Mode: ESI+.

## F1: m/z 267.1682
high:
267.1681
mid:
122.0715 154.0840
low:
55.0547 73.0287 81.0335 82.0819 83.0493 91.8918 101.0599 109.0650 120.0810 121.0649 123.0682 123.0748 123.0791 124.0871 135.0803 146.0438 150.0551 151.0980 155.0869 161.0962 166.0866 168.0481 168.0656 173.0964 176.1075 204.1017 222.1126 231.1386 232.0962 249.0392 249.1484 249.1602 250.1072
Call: Low-mass fragments fit 101.0599 C5H9O2+, 83.0493 C5H7O+, 73.0287 C3H5O2+, 55.0547 C4H7+. No formula scored well. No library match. Eluted at 110 s.

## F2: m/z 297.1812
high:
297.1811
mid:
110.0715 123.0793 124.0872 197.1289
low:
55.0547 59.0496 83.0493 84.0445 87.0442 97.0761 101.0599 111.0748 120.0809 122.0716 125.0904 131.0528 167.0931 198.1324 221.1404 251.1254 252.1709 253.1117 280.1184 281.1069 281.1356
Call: Ion formula C15H25N2O4+; adduct and structure open. This scan alone may not settle the call. Eluted at 107 s.

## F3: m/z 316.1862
high:
86.0965 [C5H12N+] 116.0708 [C5H10NO2+] 173.1287 [C8H17N2O2+]
mid:
70.0655 [C4H8N+] 87.0442 [C4H7O2+] 199.1809 [C11H23N2O+]
low:
60.0448 [C2H6NO+] 87.0554 [C3H7N2O+] 87.0999 117.0742 149.0601 [C9H9O2+] 174.1321 175.0968 [C8H15O4+] 188.0688 201.1242 [C9H17N2O3+] 203.1390 [C9H19N2O3+] 216.1021 [C13H14NO2+] 227.1754 [C12H23N2O2+ (loss of C2H3NO3)]
Call: Tentatively Ser-Leu-Pro, CC(C)CC(NC(=O)C(N)CO)C(=O)N1CCCC1C(=O)O or a related isomer (C14H25N3O5, [M+H]+). Class: Carboxylic acids and derivatives. Eluted at 108 s.
Candidates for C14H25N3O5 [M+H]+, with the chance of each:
Ser-Ile-Pro, CCC(C)C(NC(=O)C(N)CO)C(=O)N1CCCC1C(=O)O: 0.17
Ser-Leu-Pro, CC(C)CC(NC(=O)C(N)CO)C(=O)N1CCCC1C(=O)O: 0.05
Ile-Ser-Pro, CCC(C)C(N)C(=O)NC(CO)C(=O)N1CCCC1C(=O)O: 0.05
other: 0.73

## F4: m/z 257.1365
high:
183.0994 [C8H16NaO3+ (loss of C3H6O2)]
mid:
98.0964 114.1279 122.0604 135.0807 [C9H11O+] 257.1367 [C11H22NaO5+ precursor]
low:
86.0965 89.0597 [C4H9O2+] 97.0649 [C6H9O+] 99.0442 [C5H7O2+] 101.0600 [C5H9O2+] 109.0649 [C7H9O+] 111.0806 [C7H11O+] 121.0651 [C8H9O+] 125.0601 [C7H9O2+] 126.0553 126.0918 140.0710 142.1229 153.0549 181.0497 184.1031 185.1290 193.1232 195.0656 221.0816 223.0602 238.1077 239.1494 240.1224 241.0709 241.1546
Call: C11H22NaO5+; most likely C11H22O5 as [M+Na]+. No structure assigned. This scan alone may not settle the call. Eluted at 112 s.

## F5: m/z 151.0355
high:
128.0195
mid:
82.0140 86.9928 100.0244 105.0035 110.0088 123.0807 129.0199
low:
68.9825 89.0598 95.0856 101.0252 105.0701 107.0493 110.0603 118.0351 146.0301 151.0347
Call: Likely magnesium adduct ion: MgC5H7N2O2+. Eluted at 111 s.

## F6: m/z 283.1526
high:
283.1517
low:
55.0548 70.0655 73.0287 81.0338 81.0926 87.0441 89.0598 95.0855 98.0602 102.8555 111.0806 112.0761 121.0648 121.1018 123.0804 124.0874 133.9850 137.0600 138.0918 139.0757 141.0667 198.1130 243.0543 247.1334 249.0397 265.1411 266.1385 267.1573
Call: Losses from the precursor: H2O to 265.1411. Low-mass fragments fit 139.0757 C8H11O2+, 138.0918 C8H12NO+, 137.0600 C8H9O2+, 124.0874 C6H10N3+, 123.0804 C8H11O+, 121.1018 C9H13+, 121.0648 C8H9O+, 112.0761 C6H10NO+, 111.0806 C7H11O+, 98.0602 C5H8NO+, 95.0855 C7H11+, 89.0598 C4H9O2+, 87.0441 C4H7O2+, 81.0338 C5H5O+, 73.0287 C3H5O2+, 70.0655 C4H8N+, 55.0548 C4H7+. No formula scored well. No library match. Eluted at 110 s.

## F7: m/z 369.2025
high:
369.2023 [C18H29N2O6+ precursor]
mid:
84.0809 [C5H10N+] 129.1026 [C6H13N2O+] 240.1343 269.1506 [C13H21N2O4+]
low:
55.0548 [C4H7+] 57.9308 70.0654 [C4H8N+] 86.0965 [C5H12N+] 90.0196 [C2H4NO3+] 101.0598 [C5H9O2+] 101.8723 113.0711 [C5H9N2O+] 116.0711 [C5H10NO2+] 229.1546 [C11H21N2O3+] 283.8126 349.0136
Call: Tentative composition C18H29N2O6+. This ion alone may not settle the call. Eluted at 107 s.

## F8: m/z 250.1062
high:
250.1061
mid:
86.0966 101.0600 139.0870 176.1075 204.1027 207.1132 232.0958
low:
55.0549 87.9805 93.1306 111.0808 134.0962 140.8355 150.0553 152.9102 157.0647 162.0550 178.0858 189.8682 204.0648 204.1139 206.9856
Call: Losses from the precursor: H2O to 232.0958, C2H6O to 204.0648. Low-mass fragments fit 139.0870 C7H11N2O+, 134.0962 C9H12N+, 111.0808 C7H11O+, 101.0600 C5H9O2+, 86.0966 C5H12N+, 55.0549 C4H7+. No formula scored well. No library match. Eluted at 107 s.

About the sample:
Organism: Homo sapiens
Instrument: Q Exactive
Study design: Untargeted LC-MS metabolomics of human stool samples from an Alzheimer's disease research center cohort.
Sample metadata: material: stool
Project: U19 Stanford ADRC Samples
MassIVE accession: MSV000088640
